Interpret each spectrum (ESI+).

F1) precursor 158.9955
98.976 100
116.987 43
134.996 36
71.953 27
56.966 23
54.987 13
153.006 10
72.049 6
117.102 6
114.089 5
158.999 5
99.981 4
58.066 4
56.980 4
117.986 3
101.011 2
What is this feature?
Reads as inorganic or metal-containing ion. Eluted at 0.2 min.

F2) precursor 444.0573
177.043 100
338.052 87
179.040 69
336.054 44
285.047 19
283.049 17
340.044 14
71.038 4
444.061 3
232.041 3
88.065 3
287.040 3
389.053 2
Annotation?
Candidate ion formulas, none certain: C17H18NO11S+, score 0.27. Eluted at 0.3 min.

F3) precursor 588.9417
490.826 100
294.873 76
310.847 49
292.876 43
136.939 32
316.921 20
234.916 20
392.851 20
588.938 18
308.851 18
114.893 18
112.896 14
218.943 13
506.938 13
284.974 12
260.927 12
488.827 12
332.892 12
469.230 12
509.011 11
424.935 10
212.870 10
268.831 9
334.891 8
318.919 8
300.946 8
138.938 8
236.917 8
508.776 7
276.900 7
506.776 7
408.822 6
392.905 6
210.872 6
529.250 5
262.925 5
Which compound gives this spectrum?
Reads as inorganic or metal-containing ion. Eluted at 0.4 min.

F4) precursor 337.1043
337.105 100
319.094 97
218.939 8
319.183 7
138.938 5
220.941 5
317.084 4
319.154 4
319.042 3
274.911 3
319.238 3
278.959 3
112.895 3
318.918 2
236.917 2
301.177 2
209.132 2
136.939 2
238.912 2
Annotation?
Candidate ion formulas, none certain: C15H17N2O7+, score 0.21. Precursor loses H2O to 319.094. Eluted at 0.5 min.

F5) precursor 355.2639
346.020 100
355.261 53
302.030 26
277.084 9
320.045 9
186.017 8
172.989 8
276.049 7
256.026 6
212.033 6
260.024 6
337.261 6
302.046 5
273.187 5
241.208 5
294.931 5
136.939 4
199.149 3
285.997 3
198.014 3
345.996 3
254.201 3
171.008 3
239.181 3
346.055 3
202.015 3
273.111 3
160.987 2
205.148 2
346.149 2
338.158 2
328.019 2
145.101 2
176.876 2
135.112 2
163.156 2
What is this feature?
Ion formula C24H35O2+; adduct and structure open. This ion alone may not settle the call. Some main peaks are unassigned, so the spectrum may be mixed. Eluted at 0.5 min.

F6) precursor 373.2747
355.263 100 C24H35O2+ (loss of H2O)
373.271 47 precursor
346.018 32
302.030 21
355.181 13
355.155 11
355.122 10
273.059 7
355.198 6
157.099 5
245.152 5 C16H21O2+ (loss of C8H16O)
302.217 5
313.183 4
241.153 4
294.931 4
291.154 4
173.131 4
260.015 4
337.252 4
171.116 4
351.719 3
147.116 3
136.939 3
302.069 3
257.084 3
247.167 3
133.100 3
227.143 3
175.111 2
355.050 2
283.026 2
What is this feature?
Likely formula C24H36O3 ([M+H]+, ion C24H37O3+). Class: Steroids and steroid derivatives. Eluted at 0.5 min.

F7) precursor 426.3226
355.264 100 C24H35O2+ (loss of H9NO3)
373.274 55 C24H37O3+ (loss of 2 H2O + NH3)
409.162 55
426.322 30 precursor
391.284 6 C24H39O4+ (loss of H2O + NH3)
337.252 5 C24H33O+ (loss of H11NO4)
387.181 4
213.162 3
245.153 2
319.241 2
424.780 2
199.147 2
159.117 2
Identity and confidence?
[M+NH4]+ of C24H40O5; best candidate, uncertain: cholic acid, CC(CCC(=O)O)C1CCC2C3C(O)CC4CC(O)CCC4(C)C3CC(O)C12C. Class: Steroids and steroid derivatives. Eluted at 0.5 min.
Structure candidates for C24H40O5 [M+NH4]+, most likely first: 0.62 cholic acid, CC(CCC(=O)O)C1CCC2C3C(O)CC4CC(O)CCC4(C)C3CC(O)C12C | 0.04 avicholic acid, CC(CCC(=O)O)C1C(O)CC2C3C(O)CC4CC(O)CCC4(C)C3CCC21C | 0.34 something else

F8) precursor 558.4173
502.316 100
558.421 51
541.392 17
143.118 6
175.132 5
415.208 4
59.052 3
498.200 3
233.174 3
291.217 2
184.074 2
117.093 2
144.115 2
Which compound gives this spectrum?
Best ion formula, uncertain: C27H60NO10+. Some main peaks are unassigned, so the spectrum may be mixed. Eluted at 0.6 min.

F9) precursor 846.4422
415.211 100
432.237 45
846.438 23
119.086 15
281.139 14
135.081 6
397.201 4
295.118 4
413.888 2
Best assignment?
By mass alone: 135.081 C9H11O+, 119.086 C9H11+. Eluted at 0.6 min.

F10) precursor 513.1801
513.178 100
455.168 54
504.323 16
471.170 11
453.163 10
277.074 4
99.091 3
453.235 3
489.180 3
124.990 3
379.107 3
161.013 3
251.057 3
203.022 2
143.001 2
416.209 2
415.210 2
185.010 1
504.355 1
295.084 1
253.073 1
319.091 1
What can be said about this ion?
Precursor loses C2H2O to 471.170. By mass alone: 99.091 C5H11N2+. Eluted at 0.6 min.

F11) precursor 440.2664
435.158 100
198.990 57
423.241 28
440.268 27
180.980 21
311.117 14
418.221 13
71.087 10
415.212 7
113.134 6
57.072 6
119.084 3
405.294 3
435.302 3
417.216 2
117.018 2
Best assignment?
Precursor loses NH3 to 423.241. By mass alone: 113.134 C8H17+. Eluted at 0.9 min.

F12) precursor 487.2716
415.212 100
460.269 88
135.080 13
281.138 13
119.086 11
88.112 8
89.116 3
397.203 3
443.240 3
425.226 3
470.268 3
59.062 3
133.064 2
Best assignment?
By mass alone: 119.086 C9H11+, 88.112 C5H14N+. Eluted at 0.9 min.

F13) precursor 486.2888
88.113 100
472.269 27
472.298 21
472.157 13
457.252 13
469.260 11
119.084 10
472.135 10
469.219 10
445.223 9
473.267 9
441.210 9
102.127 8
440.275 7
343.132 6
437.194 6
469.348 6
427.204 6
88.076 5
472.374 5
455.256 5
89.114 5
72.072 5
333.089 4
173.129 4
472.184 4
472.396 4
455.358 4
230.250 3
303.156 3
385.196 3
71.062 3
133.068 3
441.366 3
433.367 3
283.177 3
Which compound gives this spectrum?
Precursor loses NH3 to 469.260. By mass alone: 102.127 C6H16N+, 88.113 C5H14N+, 88.076 C4H10NO+. Eluted at 0.9 min.

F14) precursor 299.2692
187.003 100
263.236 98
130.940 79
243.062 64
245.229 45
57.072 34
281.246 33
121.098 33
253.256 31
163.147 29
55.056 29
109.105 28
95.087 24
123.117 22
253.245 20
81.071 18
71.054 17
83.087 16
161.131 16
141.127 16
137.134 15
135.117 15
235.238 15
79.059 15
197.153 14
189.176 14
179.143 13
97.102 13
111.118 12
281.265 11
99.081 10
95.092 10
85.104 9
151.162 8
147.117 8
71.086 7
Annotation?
By mass alone: 135.117 C10H15+, 123.117 C9H15+, 97.102 C7H13+, 95.087 C7H11+, 71.086 C5H11+. Eluted at 1.0 min.

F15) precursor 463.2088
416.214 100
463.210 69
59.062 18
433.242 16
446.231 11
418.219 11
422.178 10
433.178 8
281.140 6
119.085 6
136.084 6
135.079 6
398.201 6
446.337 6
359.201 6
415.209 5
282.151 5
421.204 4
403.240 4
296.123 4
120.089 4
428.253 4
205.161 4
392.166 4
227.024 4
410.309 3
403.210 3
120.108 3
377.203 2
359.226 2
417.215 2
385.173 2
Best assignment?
By mass alone: 119.085 C9H11+. Eluted at 1.0 min.

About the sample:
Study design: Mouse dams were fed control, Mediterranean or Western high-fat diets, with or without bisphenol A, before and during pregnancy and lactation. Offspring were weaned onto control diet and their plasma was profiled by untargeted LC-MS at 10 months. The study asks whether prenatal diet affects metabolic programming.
Run type: pooled QC
Project: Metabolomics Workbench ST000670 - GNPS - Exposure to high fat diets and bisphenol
